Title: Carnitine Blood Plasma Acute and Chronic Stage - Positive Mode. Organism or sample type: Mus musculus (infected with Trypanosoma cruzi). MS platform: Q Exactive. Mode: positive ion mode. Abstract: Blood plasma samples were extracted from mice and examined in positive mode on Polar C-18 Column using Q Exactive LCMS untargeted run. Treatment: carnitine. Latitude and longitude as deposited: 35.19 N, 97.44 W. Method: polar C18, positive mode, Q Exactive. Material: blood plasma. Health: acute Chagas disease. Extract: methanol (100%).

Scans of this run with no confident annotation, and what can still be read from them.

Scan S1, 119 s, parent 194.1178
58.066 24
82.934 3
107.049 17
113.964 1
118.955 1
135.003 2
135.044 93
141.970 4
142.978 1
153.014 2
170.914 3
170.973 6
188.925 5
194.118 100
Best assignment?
Tentatively (4-carboxyphenyl)methyl-trimethylazanium, C[N+](C)(C)Cc1ccc(C(=O)O)cc1 or a related isomer (C11H16NO2, [M]+).
Peak assignments: 194.118 C11H16NO2+ precursor; 135.044 C8H7O2+ (loss of C3H9N); 107.049 C7H7O+ (loss of C4H9NO); 58.066 C3H8N+ (loss of C8H8O2)
Candidates for C11H16NO2 [M]+, with the chance of each: (4-carboxyphenyl)methyl-trimethylazanium, C[N+](C)(C)Cc1ccc(C(=O)O)cc1 (47%); (3-carboxyphenyl)methyl-trimethylazanium, C[N+](C)(C)Cc1cccc(C(=O)O)c1 (6%); not listed (47%)

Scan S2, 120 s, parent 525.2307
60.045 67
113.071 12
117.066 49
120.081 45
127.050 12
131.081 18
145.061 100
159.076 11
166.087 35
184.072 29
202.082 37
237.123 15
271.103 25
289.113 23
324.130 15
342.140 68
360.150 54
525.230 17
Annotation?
Likely formula C22H32N6O9 ([M+H]+, ion C22H33N6O9+).
Peak assignments: 525.230 C22H33N6O9+ precursor; 342.140 C13H20N5O6+ (loss of C9H13NO3); 271.103 C9H19O9+; 237.123 C10H15N5O2+•; 202.082 C7H12N3O4+; 184.072 C7H10N3O3+; 166.087 C9H12NO2+; 159.076 C6H11N2O3+; 145.061 C5H9N2O3+; 131.081 C5H11N2O2+; 127.050 C5H7N2O2+; 120.081 C8H10N+; 117.066 C4H9N2O2+; 113.071 C5H9N2O+; 60.045 C2H6NO+

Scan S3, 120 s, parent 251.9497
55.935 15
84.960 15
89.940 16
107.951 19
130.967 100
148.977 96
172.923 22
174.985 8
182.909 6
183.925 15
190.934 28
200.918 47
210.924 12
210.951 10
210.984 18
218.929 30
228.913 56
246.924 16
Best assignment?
Likely inorganic or metal-containing ion.
